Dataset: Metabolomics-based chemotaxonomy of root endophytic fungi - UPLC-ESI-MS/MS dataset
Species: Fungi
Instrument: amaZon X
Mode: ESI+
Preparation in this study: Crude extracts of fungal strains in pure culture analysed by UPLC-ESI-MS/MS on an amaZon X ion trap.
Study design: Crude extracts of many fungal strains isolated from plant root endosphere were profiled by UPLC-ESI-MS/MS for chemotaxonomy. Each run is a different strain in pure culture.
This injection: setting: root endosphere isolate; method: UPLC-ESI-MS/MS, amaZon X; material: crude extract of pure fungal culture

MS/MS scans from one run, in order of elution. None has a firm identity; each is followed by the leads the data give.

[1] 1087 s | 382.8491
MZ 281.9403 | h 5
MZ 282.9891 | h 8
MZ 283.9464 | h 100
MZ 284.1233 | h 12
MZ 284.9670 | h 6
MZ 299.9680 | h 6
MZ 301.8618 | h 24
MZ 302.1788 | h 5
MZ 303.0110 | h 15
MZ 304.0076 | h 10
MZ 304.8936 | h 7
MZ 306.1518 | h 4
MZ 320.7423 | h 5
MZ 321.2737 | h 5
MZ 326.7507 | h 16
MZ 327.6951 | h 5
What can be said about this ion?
Reads as inorganic or metal-containing ion.

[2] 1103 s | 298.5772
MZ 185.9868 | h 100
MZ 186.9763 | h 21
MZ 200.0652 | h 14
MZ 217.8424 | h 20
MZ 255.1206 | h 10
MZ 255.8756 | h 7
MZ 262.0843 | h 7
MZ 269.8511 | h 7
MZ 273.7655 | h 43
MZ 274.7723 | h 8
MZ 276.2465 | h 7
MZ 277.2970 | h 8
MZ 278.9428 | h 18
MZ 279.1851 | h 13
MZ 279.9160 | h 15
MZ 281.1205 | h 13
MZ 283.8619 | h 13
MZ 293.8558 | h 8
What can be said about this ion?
Reads as inorganic or metal-containing ion.

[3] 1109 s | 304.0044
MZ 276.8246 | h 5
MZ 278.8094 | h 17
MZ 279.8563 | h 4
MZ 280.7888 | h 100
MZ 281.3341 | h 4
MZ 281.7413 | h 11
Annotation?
Reads as inorganic or metal-containing ion.

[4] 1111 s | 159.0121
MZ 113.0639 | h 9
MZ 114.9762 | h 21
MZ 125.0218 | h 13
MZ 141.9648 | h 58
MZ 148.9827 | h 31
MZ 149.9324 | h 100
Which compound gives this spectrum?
Reads as inorganic or metal-containing ion.

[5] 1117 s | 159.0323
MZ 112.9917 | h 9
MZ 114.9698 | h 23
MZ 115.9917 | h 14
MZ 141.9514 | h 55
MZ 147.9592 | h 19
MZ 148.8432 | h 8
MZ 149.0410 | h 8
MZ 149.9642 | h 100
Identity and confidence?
Reads as inorganic or metal-containing ion.
